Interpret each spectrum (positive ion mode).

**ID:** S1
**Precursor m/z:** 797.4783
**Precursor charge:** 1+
70.065(999) [C4H8N+]
84.045(240) [C4H6NO+]
226.119(194) [C10H16N3O3+]
115.087(156) [C5H11N2O+]
86.097(143) [C5H12N+]
72.081(130) [C4H10N+]
101.071(70) [C4H9N2O+]
197.128(60) [C10H17N2O2+]
169.133(46) [C9H17N2O+]
710.690(45)
C37H65N8O11+; most likely C37H64N8O11 as [M+H]+. No structure assigned. Eluted at 371 s.

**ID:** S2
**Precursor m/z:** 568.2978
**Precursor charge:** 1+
70.066(999) [C4H8N+]
169.133(426) [C9H17N2O+]
84.045(137) [C4H6NO+]
231.802(87)
389.784(81)
72.081(72) [C4H10N+]
198.139(71)
69.885(64)
C26H42N5O9+; most likely C26H41N5O9 as [M+H]+. No structure assigned. Likely class: Polypeptides. A better scan would help confirm this. Eluted at 377 s.
Chance of each structure for C26H41N5O9 [M+H]+: CC(C)CC(NC(=O)C(NC(=O)C1CCCN1C(=O)C(CCC(=O)O)NC(=O)C1CCC(=O)N1)C(C)C)C(=O)O (in silico): 0.10; not listed: 0.90

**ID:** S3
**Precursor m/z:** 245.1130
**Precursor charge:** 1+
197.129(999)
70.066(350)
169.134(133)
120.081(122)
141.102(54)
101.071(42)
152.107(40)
Ranked ion formulas (unconfirmed): C10H17N2O5+, score 0.72. If right, neutral C10H16N2O5, [M+H]+. Assuming C10H17N2O5+: fragment formulas: 152.107 C9H14NO+, 141.102 C7H13N2O+, 120.081 C8H10N+, 101.071 C4H9N2O+, 70.066 C4H8N+. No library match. Eluted at 389 s.

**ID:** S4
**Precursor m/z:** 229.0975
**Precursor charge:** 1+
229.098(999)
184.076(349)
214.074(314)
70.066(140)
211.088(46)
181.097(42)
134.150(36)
Precursor loses H2O to 211.088, CH3NO to 184.076. Formula: undetermined. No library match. Eluted at 391 s.

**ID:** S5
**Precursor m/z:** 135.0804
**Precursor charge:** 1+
107.086(999) [C8H11+ (CO lost)]
105.070(157) [C8H9+ (CH2O lost)]
91.054(140) [C7H7+ (C2H4O lost)]
135.080(83) [precursor]
109.065(72) [C7H9O+ (C2H2 lost)]
71.029(64)
79.055(45) [C6H7+ (C3H4O lost)]
C9H11O+; most likely C9H10O as [M+H]+. No structure assigned. Likely class: Benzene and substituted derivatives. Eluted at 668 s.
Chance of each structure for C9H10O [M+H]+: 3,4-Dimethylbenzaldehyde, Cc1ccc(C=O)cc1C: 0.15; 2,4-Dimethylbenzaldehyde, Cc1ccc(C=O)c(C)c1: 0.07; 3,5-Dimethylbenzaldehyde, Cc1cc(C)cc(C=O)c1: 0.04; not listed: 0.74

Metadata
Acquired on: Q Exactive
Medium: PSB
Method: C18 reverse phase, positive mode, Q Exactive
Time: 72 h
Run type: medium control
Treatment: no food extract (control)
Extract: C18 SPE, methanol-water (1:1)
Project: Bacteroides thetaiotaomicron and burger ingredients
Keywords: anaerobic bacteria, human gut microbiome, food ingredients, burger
